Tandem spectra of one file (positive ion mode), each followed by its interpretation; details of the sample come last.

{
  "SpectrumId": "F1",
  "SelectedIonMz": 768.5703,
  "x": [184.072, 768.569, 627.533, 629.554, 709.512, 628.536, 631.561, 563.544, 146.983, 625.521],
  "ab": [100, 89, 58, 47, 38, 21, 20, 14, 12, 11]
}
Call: No formula scored well. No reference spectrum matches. Observed at 733 s.

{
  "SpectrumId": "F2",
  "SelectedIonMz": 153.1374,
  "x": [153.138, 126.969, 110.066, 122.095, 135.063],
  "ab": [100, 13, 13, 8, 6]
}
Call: Losses from the precursor: CH5N to 122.095. Best ion formula, uncertain: C9H17N2+. This scan alone may not settle the call. Observed at 738 s.

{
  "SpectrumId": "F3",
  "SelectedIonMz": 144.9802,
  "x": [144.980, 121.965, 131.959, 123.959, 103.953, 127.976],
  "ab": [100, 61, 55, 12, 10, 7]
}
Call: Reads as inorganic or metal-containing ion. (p = 0.80). Observed at 744 s.

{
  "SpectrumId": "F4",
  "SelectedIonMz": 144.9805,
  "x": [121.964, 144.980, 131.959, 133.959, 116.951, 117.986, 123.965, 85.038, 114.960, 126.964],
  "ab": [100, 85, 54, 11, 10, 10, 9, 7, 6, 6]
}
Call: Reads as inorganic or metal-containing ion. This scan alone may not settle the call. (p = 0.61). Observed at 746 s.

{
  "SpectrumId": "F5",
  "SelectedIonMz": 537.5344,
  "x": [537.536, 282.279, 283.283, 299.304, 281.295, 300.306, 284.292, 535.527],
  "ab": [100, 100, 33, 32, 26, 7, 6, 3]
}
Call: Ranked ion formulas (unconfirmed): C34H69N2O2+ (62% of fragment height). Top candidate: [M+H]+ of C34H68N2O2. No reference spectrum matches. Observed at 750 s.

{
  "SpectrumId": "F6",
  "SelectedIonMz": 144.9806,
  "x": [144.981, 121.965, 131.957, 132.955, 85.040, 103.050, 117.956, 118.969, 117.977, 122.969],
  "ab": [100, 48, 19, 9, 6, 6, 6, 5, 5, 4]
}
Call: Reads as inorganic or metal-containing ion. (p = 0.80). Observed at 752 s.

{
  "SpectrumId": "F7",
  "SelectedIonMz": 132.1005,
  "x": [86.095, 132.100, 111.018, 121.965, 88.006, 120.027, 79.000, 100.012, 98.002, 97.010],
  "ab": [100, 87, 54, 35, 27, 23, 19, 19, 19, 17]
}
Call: Losses from the precursor: CH2O2 to 86.095. No formula scored well. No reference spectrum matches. Observed at 753 s.

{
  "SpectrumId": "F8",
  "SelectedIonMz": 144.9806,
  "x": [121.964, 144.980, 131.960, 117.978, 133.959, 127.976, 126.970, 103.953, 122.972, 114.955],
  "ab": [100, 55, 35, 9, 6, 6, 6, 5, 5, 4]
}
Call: Reads as inorganic or metal-containing ion. (p = 0.80). Observed at 760 s.

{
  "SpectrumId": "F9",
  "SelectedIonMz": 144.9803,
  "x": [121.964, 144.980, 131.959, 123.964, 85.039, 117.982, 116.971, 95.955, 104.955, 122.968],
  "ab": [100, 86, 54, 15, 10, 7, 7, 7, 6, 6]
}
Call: Reads as inorganic or metal-containing ion. (p = 0.80). Observed at 763 s.

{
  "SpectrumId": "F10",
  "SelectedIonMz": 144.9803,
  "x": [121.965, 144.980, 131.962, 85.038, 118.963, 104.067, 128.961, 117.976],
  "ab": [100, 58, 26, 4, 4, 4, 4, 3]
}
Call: Reads as inorganic or metal-containing ion. (p = 0.80). Observed at 764 s.

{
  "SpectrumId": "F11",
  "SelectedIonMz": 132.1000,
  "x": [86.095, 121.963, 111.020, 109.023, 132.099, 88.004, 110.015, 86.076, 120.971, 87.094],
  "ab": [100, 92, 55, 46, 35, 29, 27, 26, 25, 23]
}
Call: Losses from the precursor: CH2O2 to 86.095. No formula scored well. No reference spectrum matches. Observed at 764 s.

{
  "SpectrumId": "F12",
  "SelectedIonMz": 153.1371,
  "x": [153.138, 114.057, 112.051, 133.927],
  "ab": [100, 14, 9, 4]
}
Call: Best ion formula, uncertain: C9H17N2+. This scan alone may not settle the call. Observed at 766 s.

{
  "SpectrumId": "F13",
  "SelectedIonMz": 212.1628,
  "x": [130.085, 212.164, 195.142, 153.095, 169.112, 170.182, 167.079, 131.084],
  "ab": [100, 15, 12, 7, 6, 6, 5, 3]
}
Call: Best ion formula, uncertain: C12H22NO2+. This scan alone may not settle the call. (p = 0.67). Observed at 767 s.
Ranked candidates for C12H21NO2 [M+H]+: cyclohexyl piperidine-2-carboxylate, O=C(OC1CCCCC1)C1CCCCN1 (0.12); 1-cyclohexylpiperidine-2-carboxylic acid, O=C(O)C1CCCCN1C1CCCCC1 (0.05); other (0.83)

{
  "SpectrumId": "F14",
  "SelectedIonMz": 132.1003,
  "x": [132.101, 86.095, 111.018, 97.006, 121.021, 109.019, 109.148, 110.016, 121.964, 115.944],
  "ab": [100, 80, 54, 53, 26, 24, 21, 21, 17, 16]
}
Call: Losses from the precursor: CH2O2 to 86.095. No formula scored well. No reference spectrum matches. Observed at 767 s.

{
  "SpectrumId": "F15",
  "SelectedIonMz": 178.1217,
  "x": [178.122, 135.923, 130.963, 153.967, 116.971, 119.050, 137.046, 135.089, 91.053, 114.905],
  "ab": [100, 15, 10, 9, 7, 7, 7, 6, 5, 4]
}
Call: Ion formula C11H16NO+; adduct and structure open. This scan alone may not settle the call. Observed at 768 s.

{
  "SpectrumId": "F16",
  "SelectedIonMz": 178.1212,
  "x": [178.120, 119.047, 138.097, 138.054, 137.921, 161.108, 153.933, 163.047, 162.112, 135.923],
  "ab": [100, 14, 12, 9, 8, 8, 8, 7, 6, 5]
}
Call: Losses from the precursor: C3H9N to 119.047. Best ion formula, uncertain: C11H16NO+. This scan alone may not settle the call. Observed at 770 s.

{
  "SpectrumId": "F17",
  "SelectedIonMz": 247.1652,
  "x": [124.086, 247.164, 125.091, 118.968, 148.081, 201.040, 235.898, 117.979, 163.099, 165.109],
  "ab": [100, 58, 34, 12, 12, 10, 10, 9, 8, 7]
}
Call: Ion formula C12H19N6+; adduct and structure open. This scan alone may not settle the call. (p = 0.96). Observed at 770 s.

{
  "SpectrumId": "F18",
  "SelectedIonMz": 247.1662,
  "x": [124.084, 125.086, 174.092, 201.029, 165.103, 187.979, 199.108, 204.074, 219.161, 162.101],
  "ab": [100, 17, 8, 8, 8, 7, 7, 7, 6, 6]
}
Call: Ion formula C12H19N6+; adduct and structure open. This scan alone may not settle the call. Much of the strong signal is not assigned to this ion. Observed at 770 s.

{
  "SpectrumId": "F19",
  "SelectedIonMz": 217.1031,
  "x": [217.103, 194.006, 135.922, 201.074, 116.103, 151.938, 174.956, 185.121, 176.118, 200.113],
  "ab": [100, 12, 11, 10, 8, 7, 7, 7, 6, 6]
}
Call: Reads as inorganic or metal-containing ion. This scan alone may not settle the call. (p = 0.64). Observed at 771 s.

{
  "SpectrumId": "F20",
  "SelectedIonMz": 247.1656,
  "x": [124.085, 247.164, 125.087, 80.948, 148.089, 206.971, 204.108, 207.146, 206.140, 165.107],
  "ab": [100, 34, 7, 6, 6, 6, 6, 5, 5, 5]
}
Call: Best ion formula, uncertain: C12H19N6+. This scan alone may not settle the call. (p = 0.89). Observed at 773 s.

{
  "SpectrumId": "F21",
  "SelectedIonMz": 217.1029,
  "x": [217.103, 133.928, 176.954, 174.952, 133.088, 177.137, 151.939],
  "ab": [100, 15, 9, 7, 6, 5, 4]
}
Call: Reads as inorganic or metal-containing ion. This scan alone may not settle the call. (p = 0.64). Observed at 774 s.

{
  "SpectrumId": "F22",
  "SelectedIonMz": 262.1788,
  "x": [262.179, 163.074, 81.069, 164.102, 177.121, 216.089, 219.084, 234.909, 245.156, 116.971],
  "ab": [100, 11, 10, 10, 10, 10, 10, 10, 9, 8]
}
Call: Best ion formula, uncertain: C16H24NO2+. This scan alone may not settle the call. Observed at 774 s.

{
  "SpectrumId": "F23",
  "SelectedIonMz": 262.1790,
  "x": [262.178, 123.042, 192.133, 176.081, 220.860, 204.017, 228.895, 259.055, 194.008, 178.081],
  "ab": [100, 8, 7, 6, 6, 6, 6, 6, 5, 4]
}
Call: Best ion formula, uncertain: C16H24NO2+. This scan alone may not settle the call. Observed at 775 s.

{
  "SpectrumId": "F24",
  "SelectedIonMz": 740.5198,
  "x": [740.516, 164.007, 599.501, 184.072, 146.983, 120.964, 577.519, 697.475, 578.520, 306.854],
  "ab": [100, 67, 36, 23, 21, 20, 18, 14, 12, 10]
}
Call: Losses from the precursor: C2H8NO4P to 599.501. Best ion formula, uncertain: C39H76NNaO8P+. Likely class: Glycerophospholipids. (p = 0.75). Observed at 778 s.

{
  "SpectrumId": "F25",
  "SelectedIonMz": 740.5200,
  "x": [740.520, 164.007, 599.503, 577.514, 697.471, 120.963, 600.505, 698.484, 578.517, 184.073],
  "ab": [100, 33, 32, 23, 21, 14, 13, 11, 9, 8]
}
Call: Best ion formula, uncertain: C39H76NNaO8P+. Likely class: Glycerophospholipids. (p = 0.81). Observed at 779 s.

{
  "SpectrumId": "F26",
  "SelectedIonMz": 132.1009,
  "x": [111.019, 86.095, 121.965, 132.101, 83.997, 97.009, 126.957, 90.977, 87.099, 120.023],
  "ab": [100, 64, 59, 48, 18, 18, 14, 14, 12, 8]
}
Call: Losses from the precursor: CH2O2 to 86.095. Likely formula C6H13NO2 ([M+H]+, ion C6H14NO2+). Much of the strong signal is not assigned to this ion. Observed at 780 s.

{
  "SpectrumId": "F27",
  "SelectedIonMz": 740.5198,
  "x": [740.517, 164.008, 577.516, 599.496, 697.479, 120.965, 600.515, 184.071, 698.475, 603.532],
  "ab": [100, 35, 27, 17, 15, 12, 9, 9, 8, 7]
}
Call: Losses from the precursor: C2H8NO4P to 599.496. Best ion formula, uncertain: C39H76NNaO8P+. Likely class: Glycerophospholipids. (p = 0.81). Observed at 782 s.

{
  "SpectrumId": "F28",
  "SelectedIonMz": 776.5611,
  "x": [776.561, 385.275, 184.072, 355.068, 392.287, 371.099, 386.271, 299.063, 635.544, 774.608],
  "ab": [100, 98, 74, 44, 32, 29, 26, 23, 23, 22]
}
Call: No formula scored well. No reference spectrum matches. Observed at 785 s.

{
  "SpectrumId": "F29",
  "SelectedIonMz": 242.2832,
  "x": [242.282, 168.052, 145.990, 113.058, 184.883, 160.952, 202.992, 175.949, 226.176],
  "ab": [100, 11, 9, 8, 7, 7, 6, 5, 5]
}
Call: Best ion formula, uncertain: C16H36N+. Observed at 785 s.

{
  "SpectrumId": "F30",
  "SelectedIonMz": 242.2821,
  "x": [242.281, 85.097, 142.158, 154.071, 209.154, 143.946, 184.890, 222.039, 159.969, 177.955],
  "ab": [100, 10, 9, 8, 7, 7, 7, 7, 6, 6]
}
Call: Best ion formula, uncertain: C16H36N+. This scan alone may not settle the call. Observed at 786 s.

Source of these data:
Organism or sample type: Mus musculus
Acquired on: maXis
Sample: health: autism spectrum disorder model
Study: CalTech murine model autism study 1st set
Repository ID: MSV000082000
